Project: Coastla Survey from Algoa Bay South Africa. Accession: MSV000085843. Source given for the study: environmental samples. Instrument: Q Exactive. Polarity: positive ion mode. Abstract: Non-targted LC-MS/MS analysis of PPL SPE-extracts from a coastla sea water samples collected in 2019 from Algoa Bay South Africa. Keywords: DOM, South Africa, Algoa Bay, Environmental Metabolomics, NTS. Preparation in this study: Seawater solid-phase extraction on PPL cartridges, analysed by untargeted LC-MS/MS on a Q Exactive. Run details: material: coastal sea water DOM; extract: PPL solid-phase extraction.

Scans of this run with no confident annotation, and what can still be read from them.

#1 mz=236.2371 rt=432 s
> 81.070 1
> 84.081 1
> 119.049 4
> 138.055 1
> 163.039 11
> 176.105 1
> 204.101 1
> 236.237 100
Fragments with one fitting formula: 84.081 C5H10N+.

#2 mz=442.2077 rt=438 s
> 99.081 72 "C6H11O+"
> 107.086 45 "C8H11+"
> 109.065 45 "C7H9O+"
> 115.076 54 "C6H11O2+"
> 117.055 100 "C5H9O3+"
> 117.091 91 "C6H13O2+"
> 131.070 97 "C6H11O3+"
> 151.074 57
> 165.090 66
> 195.100 49
> 315.159 51 "C19H23O4+"
> 319.154 42 "C18H23O5+"
> 329.138 43
> 329.175 55 "C20H25O4+"
> 347.149 73 "C19H23O6+ loss of C2H9NO3"
> 347.186 46 "C20H27O5+ loss of CH5NO4"
> 357.169 47
> 361.164 60 "C20H25O6+ loss of CH7NO3"
> 365.159 47 "C19H25O7+ loss of C2H7NO2"
> 375.143 60
> 375.181 70
> 379.174 57
> 389.157 49
> 389.196 55
> 393.154 93
> 407.168 97
> 407.208 72
> 425.177 53
C21H32NO9+; most likely C21H28O9 as [M+NH4]+. No structure assigned. A better scan would help confirm this.

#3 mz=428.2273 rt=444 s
> 117.055 17 "C5H9O3+"
> 123.081 7 "C8H11O+"
> 131.085 7 "C10H11+"
> 149.096 7 "C10H13O+"
> 159.117 65 "C12H15+"
> 160.060 100 "C6H10NO4+"
> 178.071 19 "C6H12NO5+"
> 185.096 10 "C13H13O+"
> 203.107 7 "C13H15O2+"
> 221.077 14
> 227.107 14 "C15H15O2+"
> 255.139 7
> 259.132 7
> 273.148 7
> 301.143 10 "C18H21O4+"
> 315.159 12 "C19H23O4+"
> 319.154 8 "C18H23O5+"
> 333.133 7
> 333.170 12 "C19H25O5+ loss of C2H9NO3"
> 343.154 10 "C20H23O5+ loss of CH11NO3"
> 347.186 9 "C20H27O5+ loss of CH7NO3"
> 361.164 18 "C20H25O6+ loss of CH9NO2"
> 375.179 11
> 379.137 10
> 379.175 14 "C20H27O7+ loss of CH7NO"
> 393.152 12
> 393.190 21 "C21H29O7+ loss of H2O + NH3"
> 411.211 7
Tentative composition C21H34NO8+.

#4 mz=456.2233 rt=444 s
> 87.045 4 "C4H7O2+"
> 101.060 4
> 103.039 5 "C4H7O3+"
> 115.076 3
> 117.055 26 "C5H9O3+"
> 117.091 9 "C6H13O2+"
> 131.070 100 "C6H11O3+"
> 145.086 29 "C7H13O3+"
> 161.081 6 "C7H13O4+"
> 175.133 4 "C9H19O3+"
> 189.076 3
> 189.112 3
> 207.102 5 "C12H15O3+"
> 389.155 3
> 407.170 3
> 421.181 5
C22H34NO9+; most likely C22H30O9 as [M+NH4]+. No structure assigned. A better scan would help confirm this.

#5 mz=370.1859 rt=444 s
> 126.092 78
> 215.107 39
> 229.122 39 "C15H17O2+"
> 233.117 36 "C14H17O3+"
> 243.138 35 "C16H19O2+"
> 247.133 35 "C15H19O3+"
> 250.159 36
> 257.117 34 "C16H17O3+"
> 257.154 48 "C17H21O2+"
> 261.112 33 "C15H17O4+"
> 261.149 35 "C16H21O3+"
> 275.128 67 "C16H19O4+ loss of C2H9NO3"
> 275.164 55 "C17H23O3+ loss of CH5NO4"
> 285.148 34
> 289.143 50 "C17H21O4+ loss of CH7NO3"
> 289.180 47
> 293.138 51 "C16H21O5+ loss of C2H7NO2"
> 303.122 44 "C17H19O5+ loss of CH9NO2"
> 303.159 59
> 307.154 55 "C17H23O5+ loss of CH5NO2"
> 307.190 36
> 317.175 57
> 321.133 77 "C17H21O6+ loss of CH7NO"
> 321.170 50
> 335.148 83
> 335.185 100
> 353.159 60
> 353.195 45
Composition C18H28NO7+; not identified further.

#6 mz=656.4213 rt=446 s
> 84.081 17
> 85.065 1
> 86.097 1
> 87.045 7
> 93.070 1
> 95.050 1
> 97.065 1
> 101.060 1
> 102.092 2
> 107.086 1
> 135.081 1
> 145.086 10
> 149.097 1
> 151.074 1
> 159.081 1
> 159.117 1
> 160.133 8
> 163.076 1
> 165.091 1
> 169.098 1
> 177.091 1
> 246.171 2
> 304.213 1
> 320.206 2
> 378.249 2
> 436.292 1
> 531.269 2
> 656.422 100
Fragments with one fitting formula: 160.133 C8H18NO2+, 159.117 C12H15+, 149.097 C10H13O+, 145.086 C7H13O3+, 135.081 C9H11O+, 107.086 C8H11+, 102.092 C5H12NO+, 97.065 C6H9O+, 93.070 C7H9+, 87.045 C4H7O2+, 86.097 C5H12N+, 85.065 C5H9O+.

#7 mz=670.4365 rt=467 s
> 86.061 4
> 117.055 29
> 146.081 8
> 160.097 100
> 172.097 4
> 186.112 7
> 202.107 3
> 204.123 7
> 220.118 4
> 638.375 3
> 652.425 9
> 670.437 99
Tentative formulas, best first: C32H64NO13+, score 0.60; C36H66NO6P2+, score 0.38. Under C32H64NO13+: fragment formulas: 220.118 C9H18NO5+, 204.123 C9H18NO4+, 186.112 C9H16NO3+, 172.097 C8H14NO3+, 160.097 C7H14NO3+, 146.081 C6H12NO3+, 117.055 C5H9O3+, 86.061 C4H8NO+.

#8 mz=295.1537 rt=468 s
> 95.086 25 "C7H11+"
> 107.086 33 "C8H11+"
> 119.086 34 "C9H11+"
> 121.101 29 "C9H13+"
> 123.081 26 "C8H11O+"
> 129.091 27 "C7H13O2+"
> 133.101 36 "C10H13+"
> 145.101 28 "C11H13+"
> 147.080 25 "C10H11O+"
> 147.117 35 "C11H15+"
> 157.101 40 "C12H13+"
> 161.096 43 "C11H13O+"
> 171.117 32 "C13H15+"
> 175.112 64 "C12H15O+"
> 189.091 30 "C12H13O2+"
> 189.127 55 "C13H17O+"
> 199.112 30 "C14H15O+ loss of C2H8O4"
> 203.106 66 "C13H15O2+ loss of C3H8O3"
> 217.123 100 "C14H17O2+ loss of C2H6O3"
> 217.157 26
> 221.117 35 "C13H17O3+ loss of C3H6O2"
> 231.138 26 "C15H19O2+ loss of CH2O2 + H2O"
> 235.132 89 "C14H19O3+ loss of C2H4O2"
> 245.117 53 "C15H17O3+ loss of CH6O2"
> 245.154 28
> 249.149 33 "C15H21O3+ loss of CH2O2"
> 263.128 77 "C15H19O4+ loss of CH4O"
> 277.144 51 "C16H21O4+ loss of H2O"
C16H23O5+; most likely C16H22O5 as [M+H]+. No structure assigned.

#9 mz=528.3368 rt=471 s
> 103.076 14 "C5H11O2+"
> 117.091 6 "C6H13O2+"
> 125.096 3
> 131.070 100 "C6H11O3+"
> 189.112 4
> 229.144 36 "C12H21O4+"
C24H50NO11+; most likely C24H46O11 as [M+NH4]+. No structure assigned.

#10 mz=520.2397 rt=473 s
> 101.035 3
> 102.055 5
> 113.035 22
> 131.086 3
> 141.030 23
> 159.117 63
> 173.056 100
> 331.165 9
Fragments with one fitting formula: 173.056 C6H9N2O4+, 159.117 C12H15+, 141.030 C5H5N2O3+, 113.035 C4H5N2O2+. Tentative formulas, best first: C24H34N5O8+, score 0.25.

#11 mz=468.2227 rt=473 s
> 95.086 71 "C7H11+"
> 107.086 70 "C8H11+"
> 109.065 58 "C7H9O+"
> 119.086 59 "C9H11+"
> 121.101 66 "C9H13+"
> 123.081 69 "C8H11O+"
> 133.101 67 "C10H13+"
> 135.080 62 "C9H11O+"
> 145.101 54 "C11H13+"
> 159.117 63 "C12H15+"
> 161.096 54 "C11H13O+"
> 173.096 55 "C12H13O+"
> 313.145 57
> 327.161 64
> 341.176 58 "C21H25O4+"
> 355.155 58 "C21H23O5+"
> 355.192 66
> 373.162 75
> 373.207 62
> 401.152 73
> 401.204 81 "C19H31NO8+•"
> 405.188 64
> 415.217 95
> 419.162 88
> 419.211 62
> 433.175 95
> 433.235 100
> 451.194 64
Composition C23H34NO9+; not identified further.

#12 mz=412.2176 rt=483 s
> 79.055 4
> 81.070 18 "C6H9+"
> 82.074 9
> 85.065 4 "C5H9O+"
> 113.096 17 "C7H13O+"
> 114.100 10
> 117.055 100 "C5H9O3+"
> 118.058 40
> 131.070 7 "C6H11O3+"
> 132.074 3
> 171.102 30 "C9H15O3+"
> 172.105 31
C17H34NO10+; most likely C17H30O10 as [M+NH4]+. No structure assigned.

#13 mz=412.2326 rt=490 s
> 79.055 4
> 81.070 20 "C6H9+"
> 85.065 5 "C5H9O+"
> 113.096 21 "C7H13O+"
> 117.055 100 "C5H9O3+"
> 131.070 4 "C6H11O3+"
> 145.086 5 "C7H13O3+"
> 171.102 45 "C9H15O3+"
Tentative composition C21H34NO7+. A better scan would help confirm this.

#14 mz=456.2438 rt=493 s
> 79.055 6 "C6H7+"
> 81.070 30 "C6H9+"
> 85.065 5 "C5H9O+"
> 107.086 4 "C8H11+"
> 113.096 26 "C7H13O+"
> 117.055 100 "C5H9O3+"
> 117.091 4 "C6H13O2+"
> 119.086 3
> 131.070 11 "C6H11O3+"
> 143.070 3
> 145.086 3
> 157.086 5 "C8H13O3+"
> 161.081 16 "C7H13O4+"
> 171.102 63 "C9H15O3+"
> 343.191 3
> 361.163 3
> 371.185 3
> 389.156 4
> 389.196 5
> 407.165 5
> 421.175 5
> 421.234 4
C19H38NO11+; most likely C19H34O11 as [M+NH4]+. No structure assigned.

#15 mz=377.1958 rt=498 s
> 81.071 31 "C6H9+"
> 95.086 41 "C7H11+"
> 107.086 39 "C8H11+"
> 119.086 36 "C9H11+"
> 121.101 30 "C9H13+"
> 123.081 30 "C8H11O+"
> 133.101 36 "C10H13+"
> 135.080 31 "C9H11O+"
> 149.096 33 "C10H13O+"
> 151.074 60
> 157.101 31 "C12H13+"
> 159.117 31 "C12H15+"
> 173.096 34 "C12H13O+"
> 211.113 33 "C15H15O+"
> 225.128 35 "C16H17O+"
> 229.122 34 "C15H17O2+"
> 243.137 34
> 257.153 32 "C17H21O2+"
> 271.168 36
> 281.153 38
> 285.148 51
> 299.163 71
> 317.144 43
> 327.158 58
> 331.189 32
> 345.169 69
> 359.151 81
> 377.195 100 "precursor"
C21H29O6+; most likely C21H28O6 as [M+H]+. No structure assigned.
Candidates for C21H28O6 [M+H]+, with the chance of each: 0.16 COC1=C(C)C2CC(=O)OC3CC4C(C)CC(=O)C(O)C4(C)C(C1=O)C32C | 0.84 not listed

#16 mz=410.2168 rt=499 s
> 107.086 28 "C8H11+"
> 115.076 42 "C6H11O2+"
> 117.055 63 "C5H9O3+"
> 119.086 26 "C9H11+"
> 145.086 100 "C7H13O3+"
> 159.117 85 "C12H15+"
> 174.076 70 "C7H12NO4+"
> 241.123 31
> 255.138 39
> 259.133 52 "C16H19O3+"
> 269.154 36 "C18H21O2+"
> 283.133 43 "C18H19O3+"
> 287.164 29 "C18H23O3+"
> 297.148 41 "C19H21O3+"
> 297.185 26 "C20H25O2+"
> 301.144 45 "C18H21O4+"
> 315.159 76 "C19H23O4+ loss of C2H9NO3"
> 329.174 34 "C20H25O4+ loss of CH7NO3"
> 333.169 50 "C19H25O5+ loss of C2H7NO2"
> 343.154 70 "C20H23O5+ loss of CH9NO2"
> 343.191 29
> 347.185 45 "C20H27O5+ loss of CH5NO2"
> 357.169 34
> 357.206 35
> 361.164 91 "C20H25O6+ loss of CH7NO"
> 375.179 83
> 375.218 46
> 393.191 67 "C21H29O7+ loss of NH3"
Tentative composition C21H32NO7+.

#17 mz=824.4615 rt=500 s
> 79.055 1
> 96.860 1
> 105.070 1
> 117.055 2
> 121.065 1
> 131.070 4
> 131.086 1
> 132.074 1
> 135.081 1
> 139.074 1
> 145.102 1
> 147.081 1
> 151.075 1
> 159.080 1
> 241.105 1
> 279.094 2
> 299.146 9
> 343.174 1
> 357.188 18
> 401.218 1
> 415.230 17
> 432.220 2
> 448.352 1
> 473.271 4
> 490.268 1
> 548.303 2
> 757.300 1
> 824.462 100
Fragments with one fitting formula: 131.070 C6H11O3+, 121.065 C8H9O+, 117.055 C5H9O3+, 105.070 C8H9+.

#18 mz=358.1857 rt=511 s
> 91.055 4
> 107.086 4
> 117.055 100 "C5H9O3+"
> 119.049 7 "C8H7O+"
> 119.086 12 "C9H11+"
> 121.065 3
> 135.081 11 "C9H11O+"
> 147.080 47 "C10H11O+"
> 161.081 13 "C7H13O4+"
> 161.096 3
> 163.075 7 "C10H11O2+"
> 163.112 28 "C11H15O+"
> 191.107 46 "C12H15O2+"
> 231.138 4 "C15H19O2+"
> 245.153 4 "C16H21O2+"
> 246.193 5
> 263.164 4
> 273.149 3
> 281.139 6 "C15H21O5+ loss of C2H7NO2"
> 291.159 6
> 309.134 3
> 309.170 4
> 323.183 5
C17H28NO7+; most likely C17H24O7 as [M+NH4]+. No structure assigned.

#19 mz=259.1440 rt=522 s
> 107.086 1 "C8H11+"
> 121.101 1 "C9H13+"
> 143.086 1 "C11H11+"
> 149.096 1
> 157.101 2 "C12H13+"
> 165.089 1
> 171.080 1
> 171.117 2 "C13H15+ loss of C2H4N2O2"
> 181.102 1 "C14H13+ loss of CH6N2O2"
> 185.106 1
> 185.133 1 "C14H17+ loss of CH2N2O2"
> 186.116 1
> 195.117 1
> 199.075 1 "C13H11O2+ loss of C2H8N2"
> 199.125 12
> 199.147 1
> 200.131 8 "C13H16N2+•"
> 213.127 2
> 217.122 1
> 227.072 1
> 227.118 21 "C14H15N2O+ loss of CH4O"
> 231.138 1
> 241.086 1
> 241.122 4
> 241.158 1
> 259.144 100 "precursor"
Tentative composition C15H19N2O2+.
